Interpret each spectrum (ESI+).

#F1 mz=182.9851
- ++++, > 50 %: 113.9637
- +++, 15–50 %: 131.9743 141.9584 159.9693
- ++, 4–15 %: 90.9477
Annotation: Reads as inorganic or metal-containing ion. Retention time: 1.3 min.

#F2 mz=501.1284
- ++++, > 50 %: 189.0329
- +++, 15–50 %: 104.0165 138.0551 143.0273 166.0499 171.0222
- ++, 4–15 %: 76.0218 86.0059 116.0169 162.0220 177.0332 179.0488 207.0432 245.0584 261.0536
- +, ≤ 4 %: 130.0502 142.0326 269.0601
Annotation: Tentative composition C19H25N4O10S+. Retention time: 1.4 min.
Fragment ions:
- 166.0499: C8H8NO3+
- 162.0220: C5H8NO3S+
- 143.0273: C5H7N2OS+
- 138.0551: C7H8NO2+
- 116.0169: C4H6NOS+
- 104.0165: C3H6NOS+
- 86.0059: C3H4NS+
- 76.0218: C2H6NS+

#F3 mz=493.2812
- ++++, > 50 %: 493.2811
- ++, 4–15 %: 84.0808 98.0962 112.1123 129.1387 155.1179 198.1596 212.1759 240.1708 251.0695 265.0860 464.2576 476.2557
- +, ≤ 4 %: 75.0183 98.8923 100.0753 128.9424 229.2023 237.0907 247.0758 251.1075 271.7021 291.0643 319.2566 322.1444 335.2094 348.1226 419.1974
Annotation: Tentatively O=C1C2c3cc(ccc3OC2c2ccc(O)cc2)C2CC(O)=NCCCN1CCCCNCCCN2 or a related isomer (C28H36N4O4, [M+H]+). Class: 2-arylbenzofuran flavonoids. Retention time: 1.5 min.
Candidates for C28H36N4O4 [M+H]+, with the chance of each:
- O=C1C2c3cc(ccc3OC2c2ccc(O)cc2)C2CC(O)=NCCCN1CCCCNCCCN2 (0.42)
- O=C1CC2NCCCNCCCCN(CCCN1)C(=O)C1c3c(cccc32)OC1c1ccc(O)cc1 (0.13)
- O=C1CC2NCCCNCCCCN(CCCN1)C(=O)C=Cc1ccc(O)c(c1)Oc1ccc2cc1 (0.06)
- other (0.39)
Fragment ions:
- 493.2811: C28H37N4O4+ precursor
- 476.2557: C28H34N3O4+
- 419.1974: C25H27N2O4+
- 348.1226: C21H18NO4+
- 322.1444: C20H20NO3+
- 291.0643: C18H11O4+
- 265.0860: C17H13O3+
- 251.1075: C17H15O2+
- 251.0695: C16H11O3+
- 247.0758: C17H11O2+
- 240.1708: C12H22N3O2+
- 237.0907: C16H13O2+
- 229.2023: C11H25N4O+
- 212.1759: C11H22N3O+
- 198.1596: C10H20N3O+
- 155.1179: C8H15N2O+
- 129.1387: C7H17N2+
- 112.1123: C7H14N+
- 100.0753: C5H10NO+
- 98.0962: C6H12N+
- 84.0808: C5H10N+

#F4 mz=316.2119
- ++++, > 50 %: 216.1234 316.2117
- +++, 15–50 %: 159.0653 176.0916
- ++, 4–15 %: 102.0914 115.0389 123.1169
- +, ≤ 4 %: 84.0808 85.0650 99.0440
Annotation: Tentatively COC(=O)CCC(=O)OCCN1C(C)(C)CC(O)CC1(C)C (C16H29NO5, [M+H]+). Retention time: 1.5 min.
Candidates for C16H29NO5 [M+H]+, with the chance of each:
- COC(=O)CCC(=O)OCCN1C(C)(C)CC(O)CC1(C)C (0.66)
- C=C(CC(=O)OC)OOCCN1C(C)(C)CC(O)CC1(C)C (0.06)
- COC(=O)CCC(=O)OCCN1C(C)(C)CCC(O)C1(C)C (0.03)
- other (0.25)
Fragment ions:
- 316.2117: C16H30NO5+ precursor
- 216.1234: C10H18NO4+
- 176.0916: C7H14NO4+
- 159.0653: C7H11O4+
- 123.1169: C9H15+
- 115.0389: C5H7O3+
- 102.0914: C5H12NO+
- 85.0650: C5H9O+
- 84.0808: C5H10N+

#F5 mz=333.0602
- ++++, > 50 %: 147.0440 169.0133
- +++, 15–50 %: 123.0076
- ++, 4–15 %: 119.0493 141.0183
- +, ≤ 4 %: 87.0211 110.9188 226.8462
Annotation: Likely formula C16H12O8 ([M+H]+, ion C16H13O8+). Retention time: 1.6 min.
Candidates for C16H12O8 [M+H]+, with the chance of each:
- O=C(O)C=Cc1ccc(OC(=O)c2cc(O)c(O)c(O)c2O)cc1 (in silico) (0.17)
- other (0.83)
Fragment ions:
- 169.0133: C7H5O5+
- 147.0440: C9H7O2+
- 141.0183: C6H5O4+
- 119.0493: C8H7O+

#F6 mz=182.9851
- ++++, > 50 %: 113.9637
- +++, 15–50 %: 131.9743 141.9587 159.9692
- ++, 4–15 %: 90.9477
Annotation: Reads as inorganic or metal-containing ion. Retention time: 1.6 min.

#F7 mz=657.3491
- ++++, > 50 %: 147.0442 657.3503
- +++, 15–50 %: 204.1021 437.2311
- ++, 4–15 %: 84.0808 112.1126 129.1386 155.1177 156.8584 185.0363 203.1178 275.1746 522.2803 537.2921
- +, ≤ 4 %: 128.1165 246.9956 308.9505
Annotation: Tentative composition C34H49N4O9+. Retention time: 1.6 min.
Candidates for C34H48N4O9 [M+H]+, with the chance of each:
- O=C1CC(c2ccc(O)cc2)NCCCNCCCCN(C(=O)C=Cc2ccc(OC3OC(CO)C(O)C(O)C3O)cc2)CCCN1 (in silico) (0.11)
- O=C1CC(c2ccc(OC3OC(CO)C(O)C(O)C3O)cc2)NCCCNCCCCN(C(=O)C=Cc2ccc(O)cc2)CCCN1 (in silico) (0.03)
- other (0.86)
Fragment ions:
- 657.3503: C34H49N4O9+ precursor
- 537.2921: C26H41N4O8+
- 522.2803: C26H40N3O8+
- 437.2311: C27H33O5+
- 275.1746: C16H23N2O2+
- 204.1021: C12H14NO2+
- 203.1178: C12H15N2O+
- 155.1177: C8H15N2O+
- 147.0442: C9H7O2+
- 129.1386: C7H17N2+
- 112.1126: C7H14N+
- 84.0808: C5H10N+

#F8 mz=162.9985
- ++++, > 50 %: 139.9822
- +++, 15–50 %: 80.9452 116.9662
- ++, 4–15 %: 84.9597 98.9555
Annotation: Reads as inorganic or metal-containing ion. Retention time: 1.6 min.

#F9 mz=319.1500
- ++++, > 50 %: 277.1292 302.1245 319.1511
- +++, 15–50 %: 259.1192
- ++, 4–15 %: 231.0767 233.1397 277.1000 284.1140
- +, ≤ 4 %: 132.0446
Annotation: Tentative composition C14H19N6O3+. Retention time: 1.7 min.
Fragment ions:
- 319.1511: C14H19N6O3+ precursor
- 302.1245: C14H16N5O3+
- 284.1140: C14H14N5O2+
- 277.1292: C13H17N4O3+
- 259.1192: C13H15N4O2+
- 233.1397: C12H17N4O+
- 231.0767: C12H11N2O3+

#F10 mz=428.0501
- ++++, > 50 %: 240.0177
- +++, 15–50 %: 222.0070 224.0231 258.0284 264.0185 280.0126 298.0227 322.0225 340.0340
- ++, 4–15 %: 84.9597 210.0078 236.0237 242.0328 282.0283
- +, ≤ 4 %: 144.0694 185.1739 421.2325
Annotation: Formula candidates: C13H18NO13S+ (88% of fragment height). Retention time: 1.7 min.

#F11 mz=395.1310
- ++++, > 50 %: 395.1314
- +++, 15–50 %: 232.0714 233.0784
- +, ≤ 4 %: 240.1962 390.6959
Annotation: Likely formula C17H24O9 ([M+Na]+, ion C17H24NaO9+). Retention time: 1.7 min.
Candidates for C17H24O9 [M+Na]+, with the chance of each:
- C=CCc1cc(OC2OC(CO)C(O)C(O)C2O)c(OC)c(OC)c1O (in silico) (0.06)
- COc1cc(C=CCO)cc(CO)c1OC1OC(CO)C(O)C(O)C1O (0.06)
- COc1ccc(C=CCO)c(OC)c1OC1OC(CO)C(O)C(O)C1O (0.05)
- C=CCc1cc(OC)c(OC2OC(CO)C(O)C(O)C2O)c(O)c1OC (in silico) (0.03)
- other (0.80)
Fragment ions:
- 395.1314: C17H24NaO9+ precursor
- 233.0784: C11H14NaO4+
- 232.0714: C11H13NaO4+•

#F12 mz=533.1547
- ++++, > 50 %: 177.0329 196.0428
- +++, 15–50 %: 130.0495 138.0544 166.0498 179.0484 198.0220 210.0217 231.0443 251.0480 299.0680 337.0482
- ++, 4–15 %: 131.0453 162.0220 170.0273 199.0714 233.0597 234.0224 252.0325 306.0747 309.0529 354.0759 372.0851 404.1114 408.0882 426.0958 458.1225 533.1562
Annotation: Likely formula C20H28N4O11S ([M+H]+, ion C20H29N4O11S+). Class: Carboxylic acids and derivatives. Retention time: 1.7 min.
Fragment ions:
- 533.1562: C20H29N4O11S+ precursor
- 458.1225: C18H24N3O9S+
- 426.0958: C17H20N3O8S+
- 404.1114: C15H22N3O8S+
- 372.0851: C14H18N3O7S+
- 354.0759: C14H16N3O6S+
- 337.0482: C14H13N2O6S+
- 309.0529: C13H13N2O5S+
- 252.0325: C11H10NO4S+
- 234.0224: C11H8NO3S+
- 210.0217: C9H8NO3S+
- 199.0714: C8H11N2O4+
- 198.0220: C8H8NO3S+
- 196.0428: C9H10NO2S+
- 170.0273: C7H8NO2S+
- 166.0498: C8H8NO3+
- 162.0220: C5H8NO3S+
- 138.0544: C7H8NO2+
- 131.0453: C4H7N2O3+
- 130.0495: C5H8NO3+

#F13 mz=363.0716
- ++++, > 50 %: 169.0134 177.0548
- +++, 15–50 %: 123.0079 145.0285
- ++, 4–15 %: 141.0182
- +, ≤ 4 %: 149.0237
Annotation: Likely formula C17H14O9 ([M+H]+, ion C17H15O9+). Retention time: 1.8 min.
Fragment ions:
- 177.0548: C10H9O3+
- 169.0134: C7H5O5+
- 145.0285: C9H5O2+
- 141.0182: C6H5O4+

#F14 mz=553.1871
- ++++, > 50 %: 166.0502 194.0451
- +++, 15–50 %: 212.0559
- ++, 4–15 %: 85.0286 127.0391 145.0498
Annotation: Tentatively DIBOA dihexose, COc1ccc2c(c1)OC(OC1OC(CO)C(O)C(OC3OC(CO)C(O)C(O)C3O)C1O)C(=O)N2O or a related isomer (C21H29NO15, [M+NH4]+). Retention time: 1.8 min.
Candidates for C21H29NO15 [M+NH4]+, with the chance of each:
- DIBOA dihexose, COc1ccc2c(c1)OC(OC1OC(CO)C(O)C(OC3OC(CO)C(O)C(O)C3O)C1O)C(=O)N2O (0.26)
- COc1ccc2c(c1)OC(OC1OC(CO)C(O)C(O)C1O)C(=O)N2OC1OC(CO)C(O)C(O)C1O (0.13)
- COc1ccc2c(c1)OC(OC1OC(COC3OC(CO)C(O)C(O)C3O)C(O)C(O)C1O)C(=O)N2O (in silico) (0.05)
- COc1ccc2c(c1)OC(OC1OC(CO)C(OC3OC(CO)C(O)C(O)C3O)C(O)C1O)C(=O)N2O (in silico) (0.03)
- DIMBOA + O-Hex-Hex, COc1ccc2c(c1)OC(OC1OC(CO)C(O)C(O)C1OC1OC(CO)C(O)C(O)C1O)C(=O)N2O (in silico) (0.03)
- other (0.50)
Fragment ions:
- 212.0559: C9H10NO5+
- 194.0451: C9H8NO4+
- 166.0502: C8H8NO3+
- 145.0498: C6H9O4+
- 127.0391: C6H7O3+
- 85.0286: C4H5O2+

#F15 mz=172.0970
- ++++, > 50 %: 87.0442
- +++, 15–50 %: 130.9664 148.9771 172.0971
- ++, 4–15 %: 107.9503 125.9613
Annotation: Ion formula C8H14NO3+; adduct and structure open. A better scan would help confirm this. Retention time: 1.8 min.
Fragment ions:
- 172.0971: C8H14NO3+ precursor
- 87.0442: C4H7O2+

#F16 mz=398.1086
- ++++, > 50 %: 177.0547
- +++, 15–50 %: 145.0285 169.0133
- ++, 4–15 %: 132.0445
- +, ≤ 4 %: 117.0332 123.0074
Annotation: Likely formula C17H19NO10 ([M+H]+, ion C17H20NO10+). Class: Organooxygen compounds. A better scan would help confirm this. Retention time: 1.9 min.
Candidates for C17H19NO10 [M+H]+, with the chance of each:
- O=C(O)CC(=O)OCC1OC(OC2C(O)=Nc3ccccc32)C(O)C(O)C1O (in silico) (0.16)
- other (0.84)
Fragment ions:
- 177.0547: C10H9O3+
- 169.0133: C7H5O5+
- 145.0285: C9H5O2+
- 132.0445: C8H6NO+

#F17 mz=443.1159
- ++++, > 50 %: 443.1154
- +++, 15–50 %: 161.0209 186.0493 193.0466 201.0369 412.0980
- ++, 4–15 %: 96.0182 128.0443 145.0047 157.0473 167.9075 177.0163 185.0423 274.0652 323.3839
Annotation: Tentative composition C17H24NaO12+. Retention time: 1.9 min.
Fragment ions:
- 443.1154: C17H24NaO12+ precursor
- 412.0980: C16H21NaO11+•
- 201.0369: C6H10NaO6+
- 193.0466: C8H10NaO4+
- 185.0423: C6H10NaO5+
- 177.0163: C7H6NaO4+
- 161.0209: C7H6NaO3+
- 157.0473: C5H10NaO4+

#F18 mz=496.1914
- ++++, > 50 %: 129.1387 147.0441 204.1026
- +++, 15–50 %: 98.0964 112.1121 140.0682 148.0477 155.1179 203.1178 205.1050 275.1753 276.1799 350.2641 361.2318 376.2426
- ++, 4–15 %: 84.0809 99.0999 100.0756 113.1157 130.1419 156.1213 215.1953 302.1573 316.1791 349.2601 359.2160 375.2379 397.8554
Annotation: Small ions: 155.1179 C8H15N2O+, 129.1387 C7H17N2+, 112.1121 C7H14N+, 98.0964 C6H12N+, 84.0809 C5H10N+. Retention time: 1.9 min.

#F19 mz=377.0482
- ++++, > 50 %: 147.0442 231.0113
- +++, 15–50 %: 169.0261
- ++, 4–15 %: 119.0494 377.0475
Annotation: Tentatively O=C(O)CC(O)(C(=O)O)C(OC(=O)C=Cc1ccc(O)cc1)C(=O)O (C15H14O10, [M+Na]+). Retention time: 1.9 min.
Candidates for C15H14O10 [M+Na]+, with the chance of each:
- O=C(O)CC(O)(C(=O)O)C(OC(=O)C=Cc1ccc(O)cc1)C(=O)O (0.61)
- other (0.39)
Fragment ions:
- 377.0475: C15H14NaO10+ precursor
- 231.0113: C6H8NaO8+
- 169.0261: C9H6NaO2+
- 147.0442: C9H7O2+
- 119.0494: C8H7O+

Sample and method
Organism: Zea mays, Bacillus subtilis
MS platform: Q-Exactive
Study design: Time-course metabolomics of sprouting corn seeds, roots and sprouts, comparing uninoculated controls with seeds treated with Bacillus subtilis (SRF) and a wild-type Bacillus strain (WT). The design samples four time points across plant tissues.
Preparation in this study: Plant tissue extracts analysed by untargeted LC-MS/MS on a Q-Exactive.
This injection: time: time point T4; material: root
Dataset: Corn Time Laps II
